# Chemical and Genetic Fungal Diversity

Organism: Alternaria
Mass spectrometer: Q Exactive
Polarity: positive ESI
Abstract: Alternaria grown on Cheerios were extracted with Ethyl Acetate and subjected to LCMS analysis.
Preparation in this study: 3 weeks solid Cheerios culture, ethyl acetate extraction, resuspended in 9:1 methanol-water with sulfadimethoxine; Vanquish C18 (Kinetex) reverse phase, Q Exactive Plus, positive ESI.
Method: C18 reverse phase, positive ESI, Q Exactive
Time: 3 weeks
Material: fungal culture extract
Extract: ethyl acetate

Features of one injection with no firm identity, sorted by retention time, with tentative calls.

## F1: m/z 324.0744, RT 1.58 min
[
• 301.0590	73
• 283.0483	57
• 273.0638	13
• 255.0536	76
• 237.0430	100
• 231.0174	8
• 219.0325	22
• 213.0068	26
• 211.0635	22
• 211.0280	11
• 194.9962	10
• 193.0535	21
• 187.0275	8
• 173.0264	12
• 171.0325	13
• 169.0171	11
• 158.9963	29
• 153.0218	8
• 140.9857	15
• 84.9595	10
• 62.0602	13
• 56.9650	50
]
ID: Reads as metal adduct ion.

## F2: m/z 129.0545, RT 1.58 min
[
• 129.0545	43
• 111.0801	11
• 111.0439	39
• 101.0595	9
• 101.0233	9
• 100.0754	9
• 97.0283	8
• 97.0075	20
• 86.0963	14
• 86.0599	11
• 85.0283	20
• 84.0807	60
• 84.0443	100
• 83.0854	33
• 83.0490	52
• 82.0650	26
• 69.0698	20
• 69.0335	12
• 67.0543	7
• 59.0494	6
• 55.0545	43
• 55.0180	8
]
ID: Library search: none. No formula scored well. Precursor loses H2O to 111.0439, CH2O2 to 83.0490, C2H4O2 to 69.0335, C2H2O3 to 55.0545. Small ions: 111.0439 C6H7O2+, 101.0595 C5H9O2+, 101.0233 C4H5O3+, 97.0283 C5H5O2+, 85.0283 C4H5O2+, 84.0443 C4H6NO+, 83.0490 C5H7O+, 69.0698 C5H9+, 69.0335 C4H5O+, 67.0543 C5H7+, 59.0494 C3H7O+, 55.0545 C4H7+, 55.0180 C3H3O+. Commonly read as 84.0443 (glutamate or glutamine fragment), though other structures fit.

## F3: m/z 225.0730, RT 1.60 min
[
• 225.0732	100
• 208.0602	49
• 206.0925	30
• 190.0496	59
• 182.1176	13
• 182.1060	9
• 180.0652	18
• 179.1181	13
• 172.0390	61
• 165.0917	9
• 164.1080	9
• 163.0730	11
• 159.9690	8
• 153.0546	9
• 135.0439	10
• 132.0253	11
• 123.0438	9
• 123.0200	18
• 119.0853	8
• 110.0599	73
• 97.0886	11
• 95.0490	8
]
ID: Ion formula C9H14NaO5+; adduct and structure open. This ion alone may not settle the call. Some main peaks are unassigned, so the spectrum may be mixed.

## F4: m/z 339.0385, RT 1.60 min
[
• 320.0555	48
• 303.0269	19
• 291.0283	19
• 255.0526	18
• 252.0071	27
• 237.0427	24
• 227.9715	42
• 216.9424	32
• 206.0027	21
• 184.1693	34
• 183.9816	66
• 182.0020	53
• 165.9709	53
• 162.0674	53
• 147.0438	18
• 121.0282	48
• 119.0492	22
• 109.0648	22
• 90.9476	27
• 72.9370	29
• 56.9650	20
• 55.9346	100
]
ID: Likely iron adduct ion: FeC13H17NO6+.

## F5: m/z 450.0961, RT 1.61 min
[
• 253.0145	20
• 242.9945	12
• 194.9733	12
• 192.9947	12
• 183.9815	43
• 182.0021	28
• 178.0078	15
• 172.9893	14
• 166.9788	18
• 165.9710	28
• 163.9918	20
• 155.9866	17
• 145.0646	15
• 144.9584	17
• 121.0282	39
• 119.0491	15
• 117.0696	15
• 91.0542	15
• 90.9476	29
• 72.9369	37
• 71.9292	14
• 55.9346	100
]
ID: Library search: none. No formula scored well. Small ions: 117.0696 C9H9+, 91.0542 C7H7+.

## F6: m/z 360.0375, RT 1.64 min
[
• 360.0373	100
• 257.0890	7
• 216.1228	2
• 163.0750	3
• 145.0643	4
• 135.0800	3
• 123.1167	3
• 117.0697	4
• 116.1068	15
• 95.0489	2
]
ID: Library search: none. Formula candidates: C12H17ClNNaO6P+ 0.12. Small ions: 135.0800 C9H11O+, 123.1167 C9H15+, 117.0697 C9H9+, 116.1068 C6H14NO+, 95.0489 C6H7O+.

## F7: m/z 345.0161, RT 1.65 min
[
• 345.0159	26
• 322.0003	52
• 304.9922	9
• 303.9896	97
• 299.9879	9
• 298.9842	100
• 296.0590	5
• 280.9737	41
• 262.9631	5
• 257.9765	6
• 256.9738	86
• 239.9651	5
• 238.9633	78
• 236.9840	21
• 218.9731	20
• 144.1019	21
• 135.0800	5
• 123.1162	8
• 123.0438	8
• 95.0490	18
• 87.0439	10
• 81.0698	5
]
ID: Reads as inorganic or metal-containing ion.

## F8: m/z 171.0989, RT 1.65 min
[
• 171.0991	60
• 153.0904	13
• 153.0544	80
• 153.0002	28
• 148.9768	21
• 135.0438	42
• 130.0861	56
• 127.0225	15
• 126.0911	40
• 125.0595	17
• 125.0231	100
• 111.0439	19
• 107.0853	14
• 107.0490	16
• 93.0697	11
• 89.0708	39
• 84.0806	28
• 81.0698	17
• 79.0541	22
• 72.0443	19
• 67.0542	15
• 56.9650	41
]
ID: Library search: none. No formula scored well. Small ions: 130.0861 C6H12NO2+, 126.0911 C7H12NO+, 125.0595 C7H9O2+, 111.0439 C6H7O2+.

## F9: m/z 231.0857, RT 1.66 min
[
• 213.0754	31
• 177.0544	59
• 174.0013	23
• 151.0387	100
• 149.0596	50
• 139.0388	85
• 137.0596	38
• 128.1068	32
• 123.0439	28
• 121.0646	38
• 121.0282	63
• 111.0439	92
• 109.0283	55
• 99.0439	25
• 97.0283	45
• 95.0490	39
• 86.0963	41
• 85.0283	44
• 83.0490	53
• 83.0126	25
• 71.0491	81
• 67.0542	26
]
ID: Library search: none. No formula scored well. Precursor loses H2O to 213.0754, 3 H2O to 177.0544, C5H8O4 to 99.0439, C6H10O4 to 85.0283. Small ions: 139.0388 C7H7O3+, 137.0596 C8H9O2+, 123.0439 C7H7O2+, 121.0646 C8H9O+, 111.0439 C6H7O2+, 109.0283 C6H5O2+, 99.0439 C5H7O2+, 97.0283 C5H5O2+, 95.0490 C6H7O+, 85.0283 C4H5O2+, 83.0490 C5H7O+, 83.0126 C4H3O2+, 71.0491 C4H7O+, 67.0542 C5H7+.

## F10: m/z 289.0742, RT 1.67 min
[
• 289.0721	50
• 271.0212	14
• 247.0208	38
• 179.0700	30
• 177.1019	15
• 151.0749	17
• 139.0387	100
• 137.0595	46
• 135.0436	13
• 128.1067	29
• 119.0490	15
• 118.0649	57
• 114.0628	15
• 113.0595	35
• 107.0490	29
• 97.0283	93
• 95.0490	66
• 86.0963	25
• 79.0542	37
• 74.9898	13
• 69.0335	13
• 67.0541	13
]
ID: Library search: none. Formula candidates: C15H14ClN2O2+ 0.11. Small ions: 139.0387 C7H7O3+, 137.0595 C8H9O2+, 118.0649 C8H8N+, 113.0595 C6H9O2+, 107.0490 C7H7O+, 97.0283 C5H5O2+, 95.0490 C6H7O+, 86.0963 C5H12N+, 79.0542 C6H7+, 69.0335 C4H5O+, 67.0541 C5H7+. Commonly read as 86.0963 (leucine or isoleucine immonium), though other structures fit.

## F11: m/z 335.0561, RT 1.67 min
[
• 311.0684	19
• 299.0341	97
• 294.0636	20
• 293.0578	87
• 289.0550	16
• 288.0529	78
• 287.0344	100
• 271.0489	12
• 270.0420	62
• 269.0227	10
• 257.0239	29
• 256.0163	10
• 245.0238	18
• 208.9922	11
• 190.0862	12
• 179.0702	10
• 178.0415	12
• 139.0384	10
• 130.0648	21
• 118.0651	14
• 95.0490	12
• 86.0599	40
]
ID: Likely formula C13H16Cl2N2O4 ([M+H]+, ion C13H17Cl2N2O4+).
Ranked candidates for C13H16Cl2N2O4 [M+H]+: CC(=O)Nc1ccc(C(O)C(CO)NC(=O)C(Cl)Cl)cc1 (0.50); not listed (0.50)
Fragment ions: 299.0341 = C13H13Cl2N2O2+ loss of 2 H2O; 293.0578 = C12H17Cl2NO3+•; 287.0344 = C12H13Cl2N2O2+ loss of CH4O2; 257.0239 = C11H11Cl2N2O+ loss of C2H6O3; 256.0163 = C11H10Cl2N2O+•; 245.0238 = C10H11Cl2N2O+ loss of C3H6O3; 208.9922 = C11H7Cl2+; 190.0862 = C11H12NO2+; 179.0702 = C10H11O3+; 178.0415 = C10H9ClN+; 139.0384 = C7H7O3+; 130.0648 = C9H8N+; 118.0651 = C8H8N+; 95.0490 = C6H7O+; 86.0599 = C4H8NO+

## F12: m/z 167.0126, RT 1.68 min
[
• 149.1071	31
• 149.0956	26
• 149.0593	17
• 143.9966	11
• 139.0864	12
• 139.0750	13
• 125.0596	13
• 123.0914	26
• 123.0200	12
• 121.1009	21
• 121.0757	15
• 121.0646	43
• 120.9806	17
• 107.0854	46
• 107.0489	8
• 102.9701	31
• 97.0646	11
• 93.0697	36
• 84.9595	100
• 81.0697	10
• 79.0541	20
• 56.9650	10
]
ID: Reads as inorganic or metal-containing ion. This scan alone may not settle the call.

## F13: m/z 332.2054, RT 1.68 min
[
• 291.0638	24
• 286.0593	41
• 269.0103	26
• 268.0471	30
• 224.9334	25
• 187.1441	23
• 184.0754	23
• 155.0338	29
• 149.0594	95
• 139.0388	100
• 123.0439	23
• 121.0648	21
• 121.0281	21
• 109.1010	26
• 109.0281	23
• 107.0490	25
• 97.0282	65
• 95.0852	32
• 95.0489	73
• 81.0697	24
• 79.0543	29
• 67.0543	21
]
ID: Likely formula C16H26O6 ([M+NH4]+, ion C16H30NO6+).
Fragment ions: 155.0338 = C7H7O4+; 149.0594 = C9H9O2+; 139.0388 = C7H7O3+; 123.0439 = C7H7O2+; 121.0648 = C8H9O+; 121.0281 = C7H5O2+; 109.1010 = C8H13+; 109.0281 = C6H5O2+; 107.0490 = C7H7O+; 97.0282 = C5H5O2+; 95.0852 = C7H11+; 95.0489 = C6H7O+; 81.0697 = C6H9+; 79.0543 = C6H7+; 67.0543 = C5H7+

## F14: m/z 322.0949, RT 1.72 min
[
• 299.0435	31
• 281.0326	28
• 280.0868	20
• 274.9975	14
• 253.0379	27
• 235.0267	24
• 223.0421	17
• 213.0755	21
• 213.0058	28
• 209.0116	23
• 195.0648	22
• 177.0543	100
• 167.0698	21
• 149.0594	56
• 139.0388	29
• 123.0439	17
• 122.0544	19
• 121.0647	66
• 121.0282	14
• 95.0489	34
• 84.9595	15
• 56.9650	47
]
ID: Likely formula C12H16O7S ([M+NH4]+, ion C12H20NO7S+).
Fragment ions: 253.0379 = C8H13O7S+ loss of C4H7N; 235.0267 = C8H11O6S+ loss of C4H9NO; 223.0421 = C11H11O3S+ loss of CH9NO4; 213.0755 = C10H13O5+; 213.0058 = C5H9O7S+; 209.0116 = C6H9O6S+; 195.0648 = C10H11O4+; 177.0543 = C10H9O3+; 167.0698 = C9H11O3+; 149.0594 = C9H9O2+; 139.0388 = C7H7O3+; 123.0439 = C7H7O2+; 121.0647 = C8H9O+; 121.0282 = C7H5O2+; 95.0489 = C6H7O+

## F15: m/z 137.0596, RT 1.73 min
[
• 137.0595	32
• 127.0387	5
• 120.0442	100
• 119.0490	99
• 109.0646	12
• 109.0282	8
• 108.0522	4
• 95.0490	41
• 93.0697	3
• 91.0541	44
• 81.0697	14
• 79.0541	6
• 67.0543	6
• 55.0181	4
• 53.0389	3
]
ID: Likely formula C8H8O2 ([M+H]+, ion C8H9O2+).
Fragment ions: 137.0595 = precursor; 119.0490 = C8H7O+ loss of H2O; 109.0646 = C7H9O+ loss of CO; 109.0282 = C6H5O2+ loss of C2H4; 95.0490 = C6H7O+ loss of C2H2O; 91.0541 = C7H7+ loss of CH2O2; 81.0697 = C6H9+ loss of C2O2; 79.0541 = C6H7+ loss of C2H2O2; 67.0543 = C5H7+ loss of C3H2O2; 55.0181 = C3H3O+ loss of C5H6O

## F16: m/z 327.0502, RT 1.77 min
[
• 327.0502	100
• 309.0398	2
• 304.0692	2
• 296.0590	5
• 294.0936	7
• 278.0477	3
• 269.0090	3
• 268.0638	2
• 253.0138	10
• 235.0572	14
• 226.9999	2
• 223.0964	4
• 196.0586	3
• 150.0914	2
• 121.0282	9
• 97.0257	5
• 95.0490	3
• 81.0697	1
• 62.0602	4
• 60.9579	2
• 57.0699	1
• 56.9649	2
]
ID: Likely formula C12H16O7S ([M+Na]+, ion C12H16NaO7S+). This ion alone may not settle the call.
Fragment ions: 327.0502 = precursor; 309.0398 = C12H14NaO6S+ loss of H2O; 269.0090 = C9H10NaO6S+ loss of C3H6O; 253.0138 = C9H10NaO5S+ loss of C3H6O2; 235.0572 = C10H12NaO5+ loss of C2H4O2S; 226.9999 = C9H7O5S+; 223.0964 = C12H15O4+; 121.0282 = C7H5O2+; 97.0257 = C3H6NaO2+; 95.0490 = C6H7O+; 81.0697 = C6H9+; 57.0699 = C4H9+

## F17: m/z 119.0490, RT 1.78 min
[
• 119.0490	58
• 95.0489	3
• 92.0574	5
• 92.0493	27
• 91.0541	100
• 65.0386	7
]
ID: Ion formula C8H7O+; adduct and structure open.
Ranked candidates for C8H8O2 [M+H-H2O]+: Phenylacetic acid, O=C(O)Cc1ccccc1 (0.30); not listed (0.70)
Fragment ions: 119.0490 = precursor; 91.0541 = C7H7+ loss of CO; 65.0386 = C5H5+ loss of C3H2O

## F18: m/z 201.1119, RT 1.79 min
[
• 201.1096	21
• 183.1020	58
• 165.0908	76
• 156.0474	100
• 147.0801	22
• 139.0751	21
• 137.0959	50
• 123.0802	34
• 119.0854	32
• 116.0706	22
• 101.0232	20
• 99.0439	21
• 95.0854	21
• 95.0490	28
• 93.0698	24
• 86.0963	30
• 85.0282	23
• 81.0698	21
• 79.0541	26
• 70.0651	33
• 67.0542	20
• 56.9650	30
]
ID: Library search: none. No formula scored well. Precursor loses H2O to 183.1020, 2 H2O to 165.0908, 3 H2O to 147.0801, CH2O2 + H2O to 137.0959. Small ions: 139.0751 C8H11O2+, 137.0959 C9H13O+, 123.0802 C8H11O+, 101.0232 C4H5O3+, 99.0439 C5H7O2+, 95.0854 C7H11+, 95.0490 C6H7O+, 93.0698 C7H9+, 85.0282 C4H5O2+, 81.0698 C6H9+, 79.0541 C6H7+, 70.0651 C4H8N+, 67.0542 C5H7+. Commonly read as 70.0651 (proline immonium), though other structures fit.

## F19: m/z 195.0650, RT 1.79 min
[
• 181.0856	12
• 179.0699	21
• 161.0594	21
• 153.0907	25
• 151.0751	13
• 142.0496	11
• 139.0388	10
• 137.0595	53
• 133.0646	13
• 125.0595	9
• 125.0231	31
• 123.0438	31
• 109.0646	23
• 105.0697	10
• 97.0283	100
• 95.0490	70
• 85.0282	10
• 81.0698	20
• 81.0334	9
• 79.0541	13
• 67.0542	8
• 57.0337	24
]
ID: Best ion formula, uncertain: C10H11O4+. This scan alone may not settle the call.
Fragment ions: 151.0751 = C9H11O2+ loss of CO2; 139.0388 = C7H7O3+ loss of C3H4O; 137.0595 = C8H9O2+ loss of C2H2O2; 133.0646 = C9H9O+ loss of CH2O3; 125.0595 = C7H9O2+ loss of C3H2O2; 125.0231 = C6H5O3+ loss of C4H6O; 123.0438 = C7H7O2+ loss of C3H4O2; 109.0646 = C7H9O+ loss of C3H2O3; 105.0697 = C8H9+ loss of C2H2O4; 97.0283 = C5H5O2+ loss of C5H6O2; 95.0490 = C6H7O+; 85.0282 = C4H5O2+; 81.0698 = C6H9+; 81.0334 = C5H5O+; 79.0541 = C6H7+; 67.0542 = C5H7+; 57.0337 = C3H5O+

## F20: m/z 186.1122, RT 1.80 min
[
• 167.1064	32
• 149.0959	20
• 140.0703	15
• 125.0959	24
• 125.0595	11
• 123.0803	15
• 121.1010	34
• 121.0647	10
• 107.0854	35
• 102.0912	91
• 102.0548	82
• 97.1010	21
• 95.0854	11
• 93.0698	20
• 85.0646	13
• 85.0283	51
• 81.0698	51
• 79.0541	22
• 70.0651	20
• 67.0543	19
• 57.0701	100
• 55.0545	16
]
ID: Likely formula C9H15NO3 ([M+H]+, ion C9H16NO3+).
Ranked candidates for C9H15NO3 [M+H]+: CC(=O)CC(=O)NC(=O)CC(C)C (in silico) (0.07); 2-methyl-N-(3-oxobutanoyl)butanamide, CCC(C)C(=O)NC(=O)CC(C)=O (0.06); N-(3-oxobutanoyl)pentanamide, CCCCC(=O)NC(=O)CC(C)=O (0.04); not listed (0.83)
Fragment ions: 140.0703 = C7H10NO2+ loss of C2H6O; 125.0959 = C8H13O+ loss of CH3NO2; 125.0595 = C7H9O2+ loss of C2H7NO; 123.0803 = C8H11O+ loss of CH5NO2; 121.0647 = C8H9O+ loss of CH7NO2; 107.0854 = C8H11+ loss of CH5NO3; 102.0912 = C5H12NO+ loss of C4H4O2; 102.0548 = C4H8NO2+ loss of C5H8O; 97.1010 = C7H13+ loss of C2H3NO3; 95.0854 = C7H11+ loss of C2H5NO3; 93.0698 = C7H9+ loss of C2H7NO3; 85.0646 = C5H9O+; 85.0283 = C4H5O2+; 81.0698 = C6H9+; 79.0541 = C6H7+; 70.0651 = C4H8N+; 67.0543 = C5H7+; 57.0701 = C4H9+; 55.0545 = C4H7+

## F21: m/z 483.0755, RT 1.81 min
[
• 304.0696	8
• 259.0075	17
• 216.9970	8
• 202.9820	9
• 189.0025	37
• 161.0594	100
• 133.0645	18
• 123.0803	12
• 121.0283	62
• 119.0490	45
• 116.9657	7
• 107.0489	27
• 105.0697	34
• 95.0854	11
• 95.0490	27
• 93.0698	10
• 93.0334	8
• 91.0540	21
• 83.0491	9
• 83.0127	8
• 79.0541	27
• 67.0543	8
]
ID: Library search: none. Formula candidates: C20H19O14+ 0.87; C14H20N4O13P+ 0.10. If C20H19O14+: fragment formulas: 259.0075 C9H7O9+, 216.9970 C7H5O8+, 189.0025 C6H5O7+, 161.0594 C10H9O2+, 133.0645 C9H9O+, 123.0803 C8H11O+, 121.0283 C7H5O2+, 119.0490 C8H7O+, 107.0489 C7H7O+, 105.0697 C8H9+, 95.0854 C7H11+, 95.0490 C6H7O+, 93.0698 C7H9+, 93.0334 C6H5O+, 91.0540 C7H7+, 83.0491 C5H7O+, 83.0127 C4H3O2+, 79.0541 C6H7+, 67.0543 C5H7+.

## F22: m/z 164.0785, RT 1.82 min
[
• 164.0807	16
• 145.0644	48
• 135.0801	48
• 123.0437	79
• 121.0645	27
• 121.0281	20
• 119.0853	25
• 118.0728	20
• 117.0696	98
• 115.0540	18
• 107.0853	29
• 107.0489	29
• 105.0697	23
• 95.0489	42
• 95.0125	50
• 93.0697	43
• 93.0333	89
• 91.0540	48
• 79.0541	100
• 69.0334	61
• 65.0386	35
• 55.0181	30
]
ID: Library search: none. No formula scored well. Small ions: 95.0489 C6H7O+, 69.0334 C4H5O+, 65.0386 C5H5+, 55.0181 C3H3O+.
